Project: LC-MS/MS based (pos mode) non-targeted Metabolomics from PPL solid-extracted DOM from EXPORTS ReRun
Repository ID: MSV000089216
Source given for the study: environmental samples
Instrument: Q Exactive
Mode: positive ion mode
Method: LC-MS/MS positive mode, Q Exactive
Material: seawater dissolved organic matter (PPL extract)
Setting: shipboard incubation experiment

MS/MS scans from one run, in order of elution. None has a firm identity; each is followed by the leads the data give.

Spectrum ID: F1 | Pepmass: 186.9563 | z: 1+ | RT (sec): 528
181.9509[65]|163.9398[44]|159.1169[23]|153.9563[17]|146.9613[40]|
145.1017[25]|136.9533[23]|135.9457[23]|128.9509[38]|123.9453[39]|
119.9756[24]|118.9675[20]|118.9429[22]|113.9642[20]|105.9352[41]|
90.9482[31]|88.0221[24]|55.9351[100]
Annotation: Reads as inorganic or metal-containing ion. Estimated probability 0.80.

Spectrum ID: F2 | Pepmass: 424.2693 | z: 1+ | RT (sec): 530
322.0219[3]|303.3242[4]|218.1565[16]|112.0160[3]|82.0933[3]|
74.0970[100] = C4H12N+|57.0704[11] = C4H9+|53.0614[3]
Annotation: Best ion formula, uncertain: C23H38NO6+. This ion alone may not settle the call. Estimated probability 0.83.

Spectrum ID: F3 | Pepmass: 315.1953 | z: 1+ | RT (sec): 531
315.1951[100] = C20H27O3+ (precursor)|297.1839[33]|297.1487[8]|269.1876[7]|269.1534[10] = C18H21O2+ (loss of C2H6O)|
255.1376[7] = C17H19O2+ (loss of C3H8O)|241.1216[11]|227.1452[6]|209.1330[7] = C16H17+ (loss of C4H10O3)|195.1156[6]|
171.1161[7]|159.1163[9] = C12H15+ (loss of C8H12O3)|157.1011[7] = C12H13+ (loss of C8H14O3)|145.1013[6] = C11H13+ (loss of C9H14O3)|133.1006[7] = C10H13+ (loss of C10H14O3)|
119.0855[9] = C9H11+ (loss of C11H16O3)|105.0704[7] = C8H9+|95.0857[7] = C7H11+
Annotation: Ion formula C20H27O3+; adduct and structure open. A better scan would help confirm this. Estimated probability 0.97.
Ranked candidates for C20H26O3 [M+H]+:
  Momilactone A, C=CC1(C)CCC2C(=CC3OC(=O)C4(C)C(=O)CCC2(C)C34)C1, p=0.10
  none of these, p=0.90

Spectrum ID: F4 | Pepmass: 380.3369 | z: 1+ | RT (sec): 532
303.3404[6]|218.0066[31]|183.0115[4]|175.8200[4]|171.8873[4]|
159.9832[4]|79.0312[4]|74.0970[100] = C4H12N+|57.0706[11] = C4H9+
Annotation: Best ion formula, uncertain: C20H46NO5+. A better scan would help confirm this. Estimated probability 0.78.
Ranked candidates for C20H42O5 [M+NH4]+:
  3,6,9,12-Tetraoxatetracosan-1-ol, CCCCCCCCCCCCOCCOCCOCCOCCO, p=0.11
  none of these, p=0.89

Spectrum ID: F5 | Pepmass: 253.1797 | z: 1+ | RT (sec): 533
253.1796[17] = C15H25O3+ (precursor)|235.1689[21] = C15H23O2+ (loss of H2O)|207.1734[20]|197.1167[17]|189.1638[39] = C14H21+ (loss of CH2O2 + H2O)|
179.1063[11] = C11H15O2+ (loss of C4H10O)|167.1063[11] = C10H15O2+ (loss of C5H10O)|137.0955[11] = C9H13O+ (loss of C6H12O2)|133.1013[13] = C10H13+ (loss of C5H12O3)|119.0851[13] = C9H11+ (loss of C6H14O3)|
111.0806[10] = C7H11O+ (loss of C8H14O2)|109.1011[10] = C8H13+ (loss of C7H12O3)|98.9846[100]|95.0860[76] = C7H11+ (loss of C8H14O3)|83.0859[16] = C6H11+ (loss of C9H14O3)|
81.0705[14] = C6H9+ (loss of C9H16O3)|69.0703[15] = C5H9+ (loss of C10H16O3)|57.0705[10] = C4H9+ (loss of C11H16O3)
Annotation: Ion C15H25O3+, likely [M+H]+ of C15H24O3; structure open. Estimated probability 0.89.

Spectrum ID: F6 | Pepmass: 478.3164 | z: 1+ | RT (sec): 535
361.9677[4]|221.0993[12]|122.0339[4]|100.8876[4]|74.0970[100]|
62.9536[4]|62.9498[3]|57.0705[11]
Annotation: Fragments with one fitting formula: 74.0970 C4H12N+. Formula candidates: C27H44NO6+ (37% of fragment height). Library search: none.

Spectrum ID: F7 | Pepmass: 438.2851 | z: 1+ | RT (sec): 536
228.0133[5]|219.2678[16]|160.1982[5]|104.8983[5]|74.0969[100] = C4H12N+|
57.0705[10] = C4H9+|53.9435[6]
Annotation: Best ion formula, uncertain: C24H40NO6+. This ion alone may not settle the call. Estimated probability 0.77.

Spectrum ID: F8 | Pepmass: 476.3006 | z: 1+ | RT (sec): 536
383.2874[4]|334.8479[4]|271.8130[4]|238.9191[4]|216.1377[4]|
214.1153[4]|188.1068[5] = C12H14NO+|136.0757[6] = C8H10NO+|96.0812[32] = C6H10N+|94.0653[4] = C6H8N+|
93.0701[5] = C7H9+|74.0970[100] = C4H12N+|61.0831[4]|57.0705[11] = C4H9+
Annotation: Best ion formula, uncertain: C27H42NO6+. Estimated probability 0.50.
Ranked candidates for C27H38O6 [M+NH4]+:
  prednisolone tebutate, CC(C)(C)CC(=O)OCC(=O)C1(O)CCC2C3CCC4=CC(=O)C=CC4(C)C3C(O)CC21C, p=0.13
  none of these, p=0.87

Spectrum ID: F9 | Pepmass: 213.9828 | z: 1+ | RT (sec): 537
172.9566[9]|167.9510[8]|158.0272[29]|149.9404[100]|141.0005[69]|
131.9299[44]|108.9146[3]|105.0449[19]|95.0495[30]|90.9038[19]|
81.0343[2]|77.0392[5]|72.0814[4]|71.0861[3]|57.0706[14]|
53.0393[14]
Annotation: Reads as inorganic or metal-containing ion. A better scan would help confirm this. Estimated probability 0.78.

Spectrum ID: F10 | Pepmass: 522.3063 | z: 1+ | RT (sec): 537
484.7260[3]|475.2615[4]|449.0659[4]|445.4910[3]|278.7474[4]|
132.1702[3]|74.0970[100] = C4H12N+|57.0706[11] = C4H9+
Annotation: Ion C28H44NO8+, likely [M+H]+ of C28H43NO8; structure open. Estimated probability 0.73.
Ranked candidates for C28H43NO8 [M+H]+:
  CCC(C)NC(Cc1ccc(OC(=O)C(C)(C)C)c(OC(=O)C(C)(C)C)c1)(OC(=O)C(C)(C)C)C(=O)O, p=0.10
  CCC(C)NC(Cc1ccc(OC(=O)C(C)(C)C)c(OC(=O)C(C)(C)C)c1)(OC(=O)C(C)CC)C(=O)O, p=0.04
  none of these, p=0.86

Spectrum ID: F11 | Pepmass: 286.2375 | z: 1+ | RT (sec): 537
268.2273[100] = C16H30NO2+ (loss of H2O)|222.2223[23] = C15H28N+ (loss of CH2O2 + H2O)|205.1948[12] = C15H25+ (loss of CH7NO3)|166.1591[19] = C11H20N+ (loss of C5H12O3)|152.1432[17] = C10H18N+ (loss of C6H14O3)|
149.1329[11] = C11H17+ (loss of C5H15NO3)|135.1169[13] = C10H15+ (loss of C6H17NO3)|123.1172[14] = C9H15+ (loss of C7H17NO3)|121.1014[17] = C9H13+ (loss of C7H19NO3)|109.1011[26] = C8H13+ (loss of C8H19NO3)|
97.1017[15] = C7H13+ (loss of C9H19NO3)|95.0860[29] = C7H11+ (loss of C9H21NO3)|83.0859[27] = C6H11+|81.0704[31] = C6H9+|71.0862[14] = C5H11+|
69.0706[23] = C5H9+|67.0549[21] = C5H7+|57.0706[19] = C4H9+
Annotation: [M+H]+ of C16H31NO3; a weak lead is Gly-C14:0, CCCCCCCCCCCCCC(=O)NCC(=O)O or something close to it. Estimated probability 0.53.

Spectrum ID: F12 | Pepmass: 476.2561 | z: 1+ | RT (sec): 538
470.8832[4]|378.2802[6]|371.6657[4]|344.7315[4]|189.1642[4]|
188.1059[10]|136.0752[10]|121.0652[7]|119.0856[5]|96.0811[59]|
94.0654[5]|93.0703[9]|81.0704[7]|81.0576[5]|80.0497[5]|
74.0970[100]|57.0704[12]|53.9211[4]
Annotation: Fragments with one fitting formula: 121.0652 C8H9O+, 96.0811 C6H10N+, 94.0654 C6H8N+, 93.0703 C7H9+, 81.0704 C6H9+, 74.0970 C4H12N+, 57.0704 C4H9+. No formula scored well. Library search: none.

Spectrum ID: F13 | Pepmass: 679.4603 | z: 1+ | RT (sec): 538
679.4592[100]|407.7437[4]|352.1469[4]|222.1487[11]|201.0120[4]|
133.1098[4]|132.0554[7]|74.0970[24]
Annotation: Ion formula C33H68NaO12+; adduct and structure open. This ion alone may not settle the call.

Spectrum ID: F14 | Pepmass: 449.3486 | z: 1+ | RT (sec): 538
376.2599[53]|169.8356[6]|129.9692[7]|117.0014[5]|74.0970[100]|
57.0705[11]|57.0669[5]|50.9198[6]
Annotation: Fragments with one fitting formula: 74.0970 C4H12N+. Formula candidates: C25H45N4O3+ (53% of fragment height). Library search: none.

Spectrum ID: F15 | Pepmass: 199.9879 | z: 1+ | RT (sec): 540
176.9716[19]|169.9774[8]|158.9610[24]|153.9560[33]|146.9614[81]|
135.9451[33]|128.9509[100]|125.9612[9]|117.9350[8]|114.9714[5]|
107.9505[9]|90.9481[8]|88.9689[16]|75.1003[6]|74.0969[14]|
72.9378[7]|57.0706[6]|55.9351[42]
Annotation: Reads as inorganic or metal-containing ion. Estimated probability 0.80.

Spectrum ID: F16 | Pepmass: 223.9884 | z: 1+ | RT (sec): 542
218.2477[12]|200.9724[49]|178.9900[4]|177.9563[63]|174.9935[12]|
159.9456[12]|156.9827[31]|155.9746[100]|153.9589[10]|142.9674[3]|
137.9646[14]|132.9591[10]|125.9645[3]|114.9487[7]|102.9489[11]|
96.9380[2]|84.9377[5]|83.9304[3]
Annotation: Reads as inorganic or metal-containing ion. Estimated probability 0.80.

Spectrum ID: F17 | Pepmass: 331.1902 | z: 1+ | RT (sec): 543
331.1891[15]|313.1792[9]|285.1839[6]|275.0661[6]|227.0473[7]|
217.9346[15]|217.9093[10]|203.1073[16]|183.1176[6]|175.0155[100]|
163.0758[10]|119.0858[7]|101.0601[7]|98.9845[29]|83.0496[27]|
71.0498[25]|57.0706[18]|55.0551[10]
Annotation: Best ion formula, uncertain: C20H27O4+. Some main peaks are unassigned, so the spectrum may be mixed.

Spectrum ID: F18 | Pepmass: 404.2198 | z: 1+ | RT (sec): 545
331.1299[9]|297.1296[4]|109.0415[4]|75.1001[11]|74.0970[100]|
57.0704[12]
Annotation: Fragments with one fitting formula: 74.0970 C4H12N+, 57.0704 C4H9+. No formula scored well. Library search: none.

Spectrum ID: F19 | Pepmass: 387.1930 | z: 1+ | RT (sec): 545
331.1303[96] = C17H19N2O5+ (loss of C4H8)|275.0678[19] = C13H11N2O5+ (loss of C8H16)|231.0777[13] = C12H11N2O3+ (loss of C9H16O2)|227.0463[7] = C12H7N2O3+ (loss of C9H20O2)|218.7569[5]|
175.0155[100]|147.1171[2]|101.0600[11] = C5H9O2+|83.0497[27] = C5H7O+|74.0971[5] = C4H12N+|
71.0497[18] = C4H7O+|57.0705[21] = C4H9+|55.0549[4]
Annotation: Best ion formula, uncertain: C21H27N2O5+. Estimated probability 0.75.

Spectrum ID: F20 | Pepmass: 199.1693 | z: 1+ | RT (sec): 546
171.1166[2]|158.9616[2]|157.1012[3]|146.9613[4]|128.9509[6]|
121.1010[2]|111.1171[49] = C8H15+ (loss of C4H8O2)|100.0761[16]|86.0604[3]|83.0860[11] = C6H11+ (loss of C6H12O2)|
74.0970[50]|72.0448[4]|71.0498[5] = C4H7O+ (loss of C8H16O)|69.0705[100] = C5H9+ (loss of C7H14O2)|57.0706[3]|
55.9350[2]|55.0549[11] = C4H7+ (loss of C8H16O2)
Annotation: Ion C12H23O2+, likely [M+H]+ of C12H22O2; structure open. Estimated probability 0.88.

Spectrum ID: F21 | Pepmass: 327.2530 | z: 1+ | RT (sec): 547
295.2276[23] = C18H31O3+ (loss of CH4O)|277.2159[60]|183.1379[33] = C11H19O2+ (loss of C8H16O2)|149.0959[24] = C10H13O+ (loss of C9H22O3)|139.1118[89] = C9H15O+ (loss of C10H20O3)|
121.1013[85] = C9H13+|113.0963[53] = C7H13O+|107.0856[30] = C8H11+|98.9846[100]|97.1015[25] = C7H13+|
95.0859[59] = C7H11+|93.0702[43] = C7H9+|85.1016[54] = C6H13+|81.0703[41] = C6H9+|71.0860[26] = C5H11+|
69.0704[42] = C5H9+|67.0548[30] = C5H7+|57.0705[31] = C4H9+
Annotation: Ion C19H35O4+, likely [M+H]+ of C19H34O4; structure open. Likely class: Fatty Acyls. Estimated probability 0.91.

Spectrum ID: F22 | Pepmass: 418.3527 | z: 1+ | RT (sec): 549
303.3377[4]|260.2065[3]|218.0327[16]|218.0071[6]|116.9203[3]|
79.0865[3]|74.0970[100] = C4H12N+|57.0705[11] = C4H9+
Annotation: Best ion formula, uncertain: C23H48NO5+. Estimated probability 0.66.

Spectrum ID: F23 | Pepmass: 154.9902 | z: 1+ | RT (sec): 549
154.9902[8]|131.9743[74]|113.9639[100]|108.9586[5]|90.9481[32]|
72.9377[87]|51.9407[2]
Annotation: Reads as inorganic or metal-containing ion. Estimated probability 0.80.

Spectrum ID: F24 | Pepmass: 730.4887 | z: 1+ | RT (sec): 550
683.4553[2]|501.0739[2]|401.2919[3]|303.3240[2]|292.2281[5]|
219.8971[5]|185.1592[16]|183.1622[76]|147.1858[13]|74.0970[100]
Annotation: Formula candidates: C42H68NO9+ (64% of fragment height). Top candidate: [M+H]+ of C42H67NO9. Under C42H68NO9+: main product ions: 292.2281 C18H30NO2+, 74.0970 C4H12N+. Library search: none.

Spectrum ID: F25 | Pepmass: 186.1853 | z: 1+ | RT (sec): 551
186.1852[100] = C11H24NO+ (precursor)|140.9515[1]|130.1225[1] = C7H16NO+ (loss of C4H8)|116.1073[3] = C6H14NO+ (loss of C5H10)|102.0917[12] = C5H12NO+ (loss of C6H12)|
100.0765[1] = C5H10NO+ (loss of C6H14)|95.0859[1]|88.0762[23] = C4H10NO+ (loss of C7H14)|86.0605[1]|85.1017[1] = C6H13+ (loss of C5H11NO)|
83.0860[1] = C6H11+ (loss of C5H13NO)|74.0606[6] = C3H8NO+ (loss of C8H16)|71.0862[3] = C5H11+ (loss of C6H13NO)|71.0498[1] = C4H7O+ (loss of C7H17N)|69.0705[2] = C5H9+ (loss of C6H15NO)|
57.0706[12] = C4H9+ (loss of C7H15NO)|55.9351[1]|55.0549[1]
Annotation: Likely undecanamide, CCCCCCCCCCC(N)=O or a close isomer (C11H23NO, [M+H]+). Estimated probability 0.73.
Ranked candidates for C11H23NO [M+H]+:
  undecanamide, CCCCCCCCCCC(N)=O, p=0.73
  none of these, p=0.27
